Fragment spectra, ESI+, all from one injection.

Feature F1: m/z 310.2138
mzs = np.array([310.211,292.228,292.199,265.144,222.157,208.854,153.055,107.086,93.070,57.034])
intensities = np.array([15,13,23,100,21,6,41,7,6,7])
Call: Small ions: 153.055 C8H9O3+, 107.086 C8H11+, 93.070 C7H9+, 57.034 C3H5O+. Formula: undetermined. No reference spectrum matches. RT 10.0 min.

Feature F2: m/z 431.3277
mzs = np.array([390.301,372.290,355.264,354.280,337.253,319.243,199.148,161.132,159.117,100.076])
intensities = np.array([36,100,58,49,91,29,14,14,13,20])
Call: Tentative composition C26H43N2O3+. RT 10.0 min.
Peaks: 390.301 C24H40NO3+ (loss of C2H3N); 372.290 C24H38NO2+ (loss of C2H5NO); 355.264 C24H35O2+ (loss of C2H8N2O); 354.280 C24H36NO+ (loss of C2H7NO2); 337.253 C24H33O+ (loss of C2H10N2O2); 319.243 C24H31+ (loss of C2H12N2O3); 199.148 C15H19+; 161.132 C12H17+; 159.117 C12H15+; 100.076 C5H10NO+

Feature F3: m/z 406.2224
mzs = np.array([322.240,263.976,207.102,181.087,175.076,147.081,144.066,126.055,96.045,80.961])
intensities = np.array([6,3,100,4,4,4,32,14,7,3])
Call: Ranked ion formulas (unconfirmed): C22H32NO6+ (score 0.83, explains 77%). Assuming C22H32NO6+: peaks explained: 207.102 C12H15O3+, 181.087 C10H13O3+. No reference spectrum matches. RT 10.1 min.

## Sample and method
Sample origin: Bacteroides thetaiotaomicron
Instrument: Q Exactive
Study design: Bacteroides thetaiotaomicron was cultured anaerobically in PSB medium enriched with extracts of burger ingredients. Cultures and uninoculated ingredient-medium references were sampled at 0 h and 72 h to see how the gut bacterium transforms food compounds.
Treatment: Fries extract
Time: 72 h
Method: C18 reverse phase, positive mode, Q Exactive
Extract: C18 SPE, methanol-water (1:1)
Strain: VPI-5482
Medium: PSB
Title: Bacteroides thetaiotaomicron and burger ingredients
